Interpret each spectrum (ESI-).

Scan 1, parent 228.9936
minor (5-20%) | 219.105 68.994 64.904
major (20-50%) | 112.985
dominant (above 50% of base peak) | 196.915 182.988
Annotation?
Tentative composition C4H3F6O4-. This ion alone may not settle the call. The spectrum may be mixed. It comes off at 1366 s. Energy setting: 21.5.

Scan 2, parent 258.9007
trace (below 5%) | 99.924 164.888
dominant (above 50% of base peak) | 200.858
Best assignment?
Likely inorganic or metal-containing ion. A better scan would help confirm this. It comes off at 1367 s. Energy setting: 21.5.

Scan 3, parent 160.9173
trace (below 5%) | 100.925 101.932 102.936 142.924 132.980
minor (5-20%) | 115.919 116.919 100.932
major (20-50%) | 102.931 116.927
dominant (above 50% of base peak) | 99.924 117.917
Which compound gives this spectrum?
Likely inorganic or metal-containing ion. The spectrum may be mixed. It comes off at 1367 s. Energy setting: 21.5.

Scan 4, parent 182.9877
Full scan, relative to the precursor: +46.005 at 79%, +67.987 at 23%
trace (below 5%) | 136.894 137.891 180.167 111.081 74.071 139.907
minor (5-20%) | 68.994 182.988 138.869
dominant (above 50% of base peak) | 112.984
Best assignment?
Likely inorganic or metal-containing ion. It comes off at 1368 s. Energy setting: 21.5.

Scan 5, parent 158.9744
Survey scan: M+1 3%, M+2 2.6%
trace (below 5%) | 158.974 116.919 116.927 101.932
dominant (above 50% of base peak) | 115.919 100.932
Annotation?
Likely inorganic or metal-containing ion. It comes off at 1368 s. Energy setting: 21.5.

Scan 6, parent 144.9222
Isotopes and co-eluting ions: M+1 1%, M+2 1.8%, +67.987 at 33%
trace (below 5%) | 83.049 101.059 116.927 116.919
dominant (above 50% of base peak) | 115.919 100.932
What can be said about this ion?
Likely inorganic or metal-containing ion. It comes off at 1368 s. Energy setting: 21.5.

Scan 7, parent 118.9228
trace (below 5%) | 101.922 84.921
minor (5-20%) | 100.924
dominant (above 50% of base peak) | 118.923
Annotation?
Likely inorganic or metal-containing ion. A better scan would help confirm this. The spectrum may be mixed. It comes off at 1369 s. Energy setting: 21.5.

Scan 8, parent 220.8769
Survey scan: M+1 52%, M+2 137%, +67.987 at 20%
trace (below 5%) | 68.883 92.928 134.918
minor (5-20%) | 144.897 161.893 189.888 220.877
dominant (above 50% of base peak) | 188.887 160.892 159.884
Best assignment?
Likely inorganic or metal-containing ion. It comes off at 1369 s. Energy setting: 21.5.

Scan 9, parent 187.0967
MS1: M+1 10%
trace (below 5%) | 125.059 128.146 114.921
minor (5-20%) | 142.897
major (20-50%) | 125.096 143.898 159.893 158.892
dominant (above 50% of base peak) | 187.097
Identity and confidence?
Likely inorganic or metal-containing ion. A better scan would help confirm this. It comes off at 1369 s. Energy setting: 21.5.

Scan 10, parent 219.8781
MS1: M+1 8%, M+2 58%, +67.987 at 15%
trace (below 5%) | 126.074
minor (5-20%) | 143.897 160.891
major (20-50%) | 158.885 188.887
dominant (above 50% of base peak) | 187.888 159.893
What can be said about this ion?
Likely inorganic or metal-containing ion. It comes off at 1369 s. Energy setting: 21.5.

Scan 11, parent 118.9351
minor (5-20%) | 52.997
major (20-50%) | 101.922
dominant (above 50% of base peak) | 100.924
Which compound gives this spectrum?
Likely inorganic or metal-containing ion. A better scan would help confirm this. The spectrum may be mixed. It comes off at 1369 s. Energy setting: 21.5.

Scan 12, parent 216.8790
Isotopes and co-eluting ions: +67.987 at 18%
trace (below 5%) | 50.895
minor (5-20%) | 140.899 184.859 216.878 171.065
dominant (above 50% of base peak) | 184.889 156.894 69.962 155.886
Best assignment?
Likely inorganic or metal-containing ion. It comes off at 1369 s. Energy setting: 21.5.

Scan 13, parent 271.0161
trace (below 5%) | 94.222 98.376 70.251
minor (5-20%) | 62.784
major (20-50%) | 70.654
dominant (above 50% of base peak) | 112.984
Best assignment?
Likely inorganic or metal-containing ion. A better scan would help confirm this. It comes off at 1369 s. Energy setting: 21.5.

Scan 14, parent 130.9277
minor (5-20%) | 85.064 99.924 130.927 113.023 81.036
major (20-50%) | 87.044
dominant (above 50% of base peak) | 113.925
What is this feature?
Likely inorganic or metal-containing ion. The spectrum may be mixed. It comes off at 1370 s. Energy setting: 21.5.

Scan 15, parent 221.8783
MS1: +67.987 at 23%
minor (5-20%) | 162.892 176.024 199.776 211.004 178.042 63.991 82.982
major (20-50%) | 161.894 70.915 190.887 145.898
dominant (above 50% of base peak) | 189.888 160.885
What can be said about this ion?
Likely inorganic or metal-containing ion. It comes off at 1370 s. Energy setting: 21.5.

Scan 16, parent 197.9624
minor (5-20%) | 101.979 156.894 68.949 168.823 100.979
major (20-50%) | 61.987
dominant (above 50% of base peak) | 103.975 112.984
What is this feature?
Likely inorganic or metal-containing ion. It comes off at 1370 s. Energy setting: 21.5.

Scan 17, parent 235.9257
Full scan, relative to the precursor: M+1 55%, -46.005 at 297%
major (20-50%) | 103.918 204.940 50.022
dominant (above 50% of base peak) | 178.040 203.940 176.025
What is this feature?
Likely inorganic or metal-containing ion. A better scan would help confirm this. It comes off at 1370 s. Energy setting: 21.5.

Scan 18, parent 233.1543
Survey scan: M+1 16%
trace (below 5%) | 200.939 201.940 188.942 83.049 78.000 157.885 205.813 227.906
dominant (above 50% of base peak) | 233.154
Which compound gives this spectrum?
Likely inorganic or metal-containing ion. A better scan would help confirm this. It comes off at 1371 s. Energy setting: 21.5.

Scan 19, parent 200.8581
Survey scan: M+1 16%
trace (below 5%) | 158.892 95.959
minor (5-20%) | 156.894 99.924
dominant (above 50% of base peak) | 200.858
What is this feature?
Likely inorganic or metal-containing ion. It comes off at 1371 s. Energy setting: 21.5.

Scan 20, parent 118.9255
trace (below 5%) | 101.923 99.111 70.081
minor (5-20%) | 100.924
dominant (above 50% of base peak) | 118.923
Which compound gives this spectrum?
Likely inorganic or metal-containing ion. The spectrum may be mixed. It comes off at 1371 s. Energy setting: 21.5.

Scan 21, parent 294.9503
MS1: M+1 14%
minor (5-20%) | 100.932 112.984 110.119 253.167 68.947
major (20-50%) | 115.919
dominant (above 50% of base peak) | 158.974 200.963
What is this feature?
Likely inorganic or metal-containing ion. It comes off at 1371 s. Energy setting: 21.5.

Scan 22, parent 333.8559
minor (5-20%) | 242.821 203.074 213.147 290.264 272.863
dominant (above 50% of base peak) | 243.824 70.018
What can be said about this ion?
Likely inorganic or metal-containing ion. A better scan would help confirm this. It comes off at 1371 s. Energy setting: 21.5.

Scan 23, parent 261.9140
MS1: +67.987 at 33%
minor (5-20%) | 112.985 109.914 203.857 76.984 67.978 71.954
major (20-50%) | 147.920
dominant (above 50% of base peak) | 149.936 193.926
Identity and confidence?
Likely inorganic or metal-containing ion. It comes off at 1371 s. Energy setting: 21.5.

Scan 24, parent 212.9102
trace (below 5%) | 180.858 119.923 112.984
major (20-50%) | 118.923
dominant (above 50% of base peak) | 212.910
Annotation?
Likely inorganic or metal-containing ion. It comes off at 1371 s. Energy setting: 21.5.

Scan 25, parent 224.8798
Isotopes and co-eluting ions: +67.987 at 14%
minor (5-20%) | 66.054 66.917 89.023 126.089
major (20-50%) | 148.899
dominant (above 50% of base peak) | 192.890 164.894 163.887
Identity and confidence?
Likely inorganic or metal-containing ion. It comes off at 1371 s. Energy setting: 21.5.

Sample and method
Sample origin: Solanum lycopersicum
Instrument: Thermo Q Exactive Plus Orbitrap
Study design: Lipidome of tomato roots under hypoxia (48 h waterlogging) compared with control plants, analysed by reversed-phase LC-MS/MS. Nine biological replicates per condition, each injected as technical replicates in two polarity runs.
Material: roots
Treatment: hypoxia (48 h waterlogging)
Method: C30 reversed phase, negative mode
Strain: Moneymaker
Extract: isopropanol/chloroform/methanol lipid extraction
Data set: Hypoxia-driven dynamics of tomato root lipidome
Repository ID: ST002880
